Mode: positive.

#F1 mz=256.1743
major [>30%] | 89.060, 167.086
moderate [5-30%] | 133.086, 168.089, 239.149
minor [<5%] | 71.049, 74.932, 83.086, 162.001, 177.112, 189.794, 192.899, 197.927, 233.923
Neutral losses: NH3 to 239.149. Formula: undetermined. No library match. tR 9.1 min.

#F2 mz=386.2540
major [>30%] | 81.070 [C6H9+], 99.044 [C5H7O2+], 125.096 [C8H13O+], 333.206 [C20H29O4+ loss of 2 H2O + NH3], 351.216 [C20H31O5+ loss of H2O + NH3]
moderate [5-30%] | 89.060 [C4H9O2+], 93.070 [C7H9+], 123.081 [C8H11O+], 149.096 [C10H13O+], 183.102 [C10H15O3+], 209.117 [C12H17O3+ loss of C8H19NO3], 293.175 [C17H25O4+ loss of C3H11NO2], 315.195 [C20H27O3+ loss of H9NO3], 352.221
Best ion formula, uncertain: C20H36NO6+. tR 3.8 min.

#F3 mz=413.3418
major [>30%] | 119.086 [C9H11+], 345.238
moderate [5-30%] | 69.070 [C5H9+], 81.070 [C6H9+], 83.086 [C6H11+], 95.086 [C7H11+], 109.101 [C8H13+], 111.081 [C7H11O+], 121.102 [C9H13+], 133.102 [C10H13+], 135.117 [C10H15+], 171.117 [C13H15+], 346.242, 395.331 [C28H43O+ loss of H2O]
Likely formula C28H44O2 ([M+H]+, ion C28H45O2+). tR 7.0 min.

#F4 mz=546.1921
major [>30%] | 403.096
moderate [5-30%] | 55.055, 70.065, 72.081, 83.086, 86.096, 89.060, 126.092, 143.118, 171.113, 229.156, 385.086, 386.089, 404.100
By mass alone: 171.113 C8H15N2O2+, 143.118 C7H15N2O+, 126.092 C7H12NO+, 89.060 C4H9O2+, 86.096 C5H12N+, 83.086 C6H11+, 72.081 C4H10N+, 70.065 C4H8N+, 55.055 C4H7+. Often a marker: 86.096 (leucine or isoleucine immonium); isomers are possible. Formula: undetermined. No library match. tR 2.7 min.

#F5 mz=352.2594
major [>30%] | 352.260 [C19H34N3O3+ (precursor)]
moderate [5-30%] | 86.097 [C5H12N+], 146.060 [C9H8NO+], 192.066 [C10H10NO3+ loss of C9H24N2]
minor [<5%] | 70.065 [C4H8N+], 84.081 [C5H10N+], 107.049 [C7H7O+], 137.046, 139.112 [C9H15O+], 141.066 [C6H9N2O2+], 207.149 [C12H19N2O+ loss of C7H15NO2], 225.160 [C12H21N2O2+ loss of C7H13NO], 238.071, 334.249 [C19H32N3O2+ loss of H2O]
Best ion formula, uncertain: C19H34N3O3+. tR 2.7 min.

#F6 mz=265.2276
major [>30%] | 265.228 [C16H29N2O+ (precursor)]
moderate [5-30%] | 86.096 [C5H12N+ loss of C11H17NO], 122.071, 136.113 [C9H14N+ loss of C7H15NO], 138.128 [C9H16N+ loss of C7H13NO], 206.191 [C14H24N+ loss of C2H5NO], 223.217 [C14H27N2+ loss of C2H2O]
minor [<5%] | 81.070 [C6H9+ loss of C10H20N2O], 83.086 [C6H11+ loss of C10H18N2O], 93.070 [C7H9+ loss of C9H20N2O], 95.086 [C7H11+ loss of C9H18N2O], 128.107 [C7H14NO+ loss of C9H15N], 135.117 [C10H15+ loss of C6H14N2O], 195.149 [C11H19N2O+ loss of C5H10]
Best ion formula, uncertain: C16H29N2O+. tR 4.9 min.

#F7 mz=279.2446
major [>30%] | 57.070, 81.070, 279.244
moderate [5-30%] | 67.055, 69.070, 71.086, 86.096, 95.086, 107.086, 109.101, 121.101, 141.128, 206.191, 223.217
By mass alone: 141.128 C9H17O+, 121.101 C9H13+, 109.101 C8H13+, 107.086 C8H11+, 95.086 C7H11+, 86.096 C5H12N+, 81.070 C6H9+, 71.086 C5H11+, 69.070 C5H9+, 67.055 C5H7+, 57.070 C4H9+. Often a marker: 86.096 (leucine or isoleucine immonium); isomers are possible. Formula: undetermined. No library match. tR 5.2 min.

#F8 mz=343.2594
major [>30%] | 86.097 [C5H12N+], 89.060, 185.165 [C10H21N2O+ loss of C8H14O3], 270.206 [C15H28NO3+ loss of C3H7NO], 343.259 [C18H35N2O4+ (precursor)]
moderate [5-30%] | 70.065 [C4H8N+], 72.081 [C4H10N+], 84.081 [C5H10N+], 87.044 [C4H7O2+], 99.044 [C5H7O2+], 133.086, 142.123 [C8H16NO+], 181.050 [C9H9O4+ loss of C9H26N2], 213.160 [C11H21N2O2+ loss of C7H14O2]
Best ion formula, uncertain: C18H35N2O4+. tR 2.7 min.

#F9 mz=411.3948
major [>30%] | 86.097 [C5H12N+], 109.101 [C8H13+], 128.107 [C7H14NO+], 145.134 [C7H17N2O+]
moderate [5-30%] | 81.070 [C6H9+], 95.086 [C7H11+], 107.086 [C8H11+], 123.117 [C9H15+], 161.133 [C12H17+], 175.148 [C13H19+], 177.164 [C13H21+], 203.180 [C15H23+], 345.238, 411.394 [C25H51N2O2+ (precursor)]
Likely formula C25H50N2O2 ([M+H]+, ion C25H51N2O2+). tR 6.8 min.
Possible structures for C25H50N2O2 [M+H]+ (probability): CCCCCCCCCCCCCCCCCC(=O)NCCCCCNC(C)=O (in silico): 0.18 | none of these: 0.82

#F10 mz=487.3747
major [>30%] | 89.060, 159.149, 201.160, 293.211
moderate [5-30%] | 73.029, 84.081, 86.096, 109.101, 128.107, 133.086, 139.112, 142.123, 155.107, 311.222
Ranked ion formulas (unconfirmed): C26H51N2O6+, score 0.74. Assuming C26H51N2O6+: fragments: 311.222 C18H31O4+, 201.160 C10H21N2O2+, 159.149 C8H19N2O+, 155.107 C9H15O2+, 142.123 C8H16NO+, 139.112 C9H15O+, 128.107 C7H14NO+, 109.101 C8H13+, 86.096 C5H12N+, 84.081 C5H10N+, 73.029 C3H5O2+. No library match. tR 3.6 min.

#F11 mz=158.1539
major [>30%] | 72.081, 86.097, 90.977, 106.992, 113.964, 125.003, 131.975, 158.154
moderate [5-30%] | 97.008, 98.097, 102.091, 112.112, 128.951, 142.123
Likely formula C9H19NO ([M+H]+, ion C9H20NO+). Some main peaks are unassigned, so the spectrum may be mixed. tR 5.1 min.

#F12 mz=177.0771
major [>30%] | 95.060 [C5H7N2+ loss of C3H2N2O], 134.072 [C7H8N3+ loss of HNCO], 135.079 [C7H9N3+•], 136.087, 137.083
moderate [5-30%] | 68.050 [C4H6N+ loss of C4H3N3O], 82.053, 94.053 [C5H6N2+•], 96.056 [C4H6N3+ loss of C4H3NO], 110.071 [C5H8N3+ loss of C3HNO], 122.072 [C6H8N3+ loss of C2HNO], 135.067 [C6H7N4+ loss of C2H2O], 136.083, 161.082
Best ion formula, uncertain: C8H9N4O+. tR 7.3 min.

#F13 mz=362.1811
major [>30%] | 90.977, 141.018 [C6H5O4+], 158.964, 187.024 [C7H7O6+ loss of C9H21NO2], 215.019
moderate [5-30%] | 67.055 [C5H7+], 81.070 [C6H9+], 95.086 [C7H11+], 109.101 [C8H13+], 133.102 [C10H13+], 159.029 [C6H7O5+], 169.013 [C7H5O5+ loss of C9H23NO3], 263.201, 291.196
Best ion formula, uncertain: C16H28NO8+. The call may need more than this one scan. tR 4.4 min.

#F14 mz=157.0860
major [>30%] | 55.055 [C4H7+ loss of C4H6O3], 69.070 [C5H9+ loss of C3H4O3], 83.086 [C6H11+ loss of C2H2O3], 106.992, 125.003
moderate [5-30%] | 55.018 [C3H3O+ loss of C5H10O2], 78.997, 84.089, 97.008, 97.065 [C6H9O+ loss of C2H4O2], 98.096, 111.081 [C7H11O+ loss of CH2O2], 128.951
minor [<5%] | 93.070 [C7H9+ loss of CH2O2 + H2O]
Likely formula C8H12O3 ([M+H]+, ion C8H13O3+). tR 2.6 min.
Possible structures (probability): Suberic acid, O=C(O)CCCCCCC(=O)O as [M+H-H2O]+: 0.19 | 4,4-dimethyloxepane-2,7-dione, CC1(C)CCC(=O)OC(=O)C1 as [M+H]+: 0.06 | 3-ethyl-3-methyloxane-2,6-dione, CCC1(C)CCC(=O)OC1=O as [M+H]+: 0.05 | 3,3-dimethyloxepane-2,7-dione, CC1(C)CCCC(=O)OC1=O as [M+H]+: 0.04 | oxonane-2,9-dione, O=C1CCCCCCC(=O)O1 as [M+H]+: 0.04 | none of these: 0.62

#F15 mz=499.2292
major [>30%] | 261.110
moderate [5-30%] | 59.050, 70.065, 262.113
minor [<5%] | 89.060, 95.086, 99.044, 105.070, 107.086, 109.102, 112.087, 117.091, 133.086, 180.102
By mass alone: 70.065 C4H8N+, 59.050 C3H7O+. Formula: undetermined. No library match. tR 3.9 min.

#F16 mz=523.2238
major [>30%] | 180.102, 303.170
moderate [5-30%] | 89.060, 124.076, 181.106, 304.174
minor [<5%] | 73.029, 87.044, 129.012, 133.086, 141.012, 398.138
By mass alone: 124.076 C7H10NO+, 89.060 C4H9O2+. Formula: undetermined. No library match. tR 3.1 min.

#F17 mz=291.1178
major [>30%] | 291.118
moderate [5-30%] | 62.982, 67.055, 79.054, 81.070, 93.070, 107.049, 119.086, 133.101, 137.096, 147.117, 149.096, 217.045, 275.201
By mass alone: 149.096 C10H13O+, 147.117 C11H15+, 137.096 C9H13O+, 133.101 C10H13+, 119.086 C9H11+, 107.049 C7H7O+, 93.070 C7H9+, 81.070 C6H9+, 79.054 C6H7+, 67.055 C5H7+. Formula: undetermined. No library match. tR 4.5 min.

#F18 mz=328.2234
major [>30%] | 70.065 [C4H8N+], 215.139 [C10H19N2O3+ loss of C6H11NO]
moderate [5-30%] | 72.081 [C4H10N+], 86.097 [C5H12N+], 169.134 [C9H17N2O+ loss of C7H13NO3], 183.150 [C10H19N2O+ loss of C6H11NO3], 211.145 [C11H19N2O2+ loss of C5H11NO2], 216.143, 328.224 [C16H30N3O4+ (precursor)]
minor [<5%] | 71.069, 84.081, 89.060, 116.071, 229.155
Tentatively CCC(C)C(NC(=O)C1CCCN1C(=O)C(N)C(C)C)C(=O)O or a related isomer (C16H29N3O4, [M+H]+). Likely class: Carboxylic acids and derivatives. tR 2.3 min.
Possible structures for C16H29N3O4 [M+H]+ (probability): Ile-Pro-Val, CCC(C)C(N)C(=O)N1CCCC1C(=O)NC(C(=O)O)C(C)C: 0.28 | Leu-Pro-Val, CC(C)CC(N)C(=O)N1CCCC1C(=O)NC(C(=O)O)C(C)C: 0.10 | CCC(C)C(NC(=O)C1CCCN1C(=O)C(N)C(C)C)C(=O)O: 0.03 | none of these: 0.59

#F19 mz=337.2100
major [>30%] | 167.116 [C7H16N2NaO+ loss of C9H14O3], 179.116 [C8H16N2NaO+ loss of C8H14O3]
moderate [5-30%] | 70.065 [C4H8N+], 86.097 [C5H12N+], 124.076 [C7H10NO+], 168.119, 193.084 [C9H14NaO3+ loss of C7H16N2O], 223.105 [C9H16N2NaO3+ loss of C7H14O], 232.071, 234.086, 291.205 [C15H28N2NaO2+ loss of CH2O2], 337.211 [C16H30N2NaO4+ (precursor)]
minor [<5%] | 120.081, 319.200 [C16H28N2NaO3+ loss of H2O]
Best ion formula, uncertain: C16H30N2NaO4+. This ion alone may not settle the call. tR 2.7 min.

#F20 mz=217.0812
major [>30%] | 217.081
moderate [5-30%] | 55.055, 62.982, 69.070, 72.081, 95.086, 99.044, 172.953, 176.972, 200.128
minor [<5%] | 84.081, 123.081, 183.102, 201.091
By mass alone: 99.044 C5H7O2+, 84.081 C5H10N+, 72.081 C4H10N+, 55.055 C4H7+. Often a marker: 84.081 (lysine or pipecolate immonium); isomers are possible. Formula: undetermined. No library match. tR 3.6 min.

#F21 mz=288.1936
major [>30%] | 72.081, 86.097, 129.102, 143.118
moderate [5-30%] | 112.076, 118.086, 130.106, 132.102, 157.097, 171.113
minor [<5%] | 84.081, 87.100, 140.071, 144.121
By mass alone: 171.113 C8H15N2O2+, 157.097 C7H13N2O2+, 143.118 C7H15N2O+, 132.102 C6H14NO2+, 129.102 C6H13N2O+, 118.086 C5H12NO2+, 112.076 C6H10NO+, 86.097 C5H12N+, 72.081 C4H10N+. Often a marker: 86.097 (leucine or isoleucine immonium); isomers are possible. Formula: undetermined. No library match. tR 2.1 min.

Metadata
Species: Homo sapiens
Acquired on: Q Exactive
Study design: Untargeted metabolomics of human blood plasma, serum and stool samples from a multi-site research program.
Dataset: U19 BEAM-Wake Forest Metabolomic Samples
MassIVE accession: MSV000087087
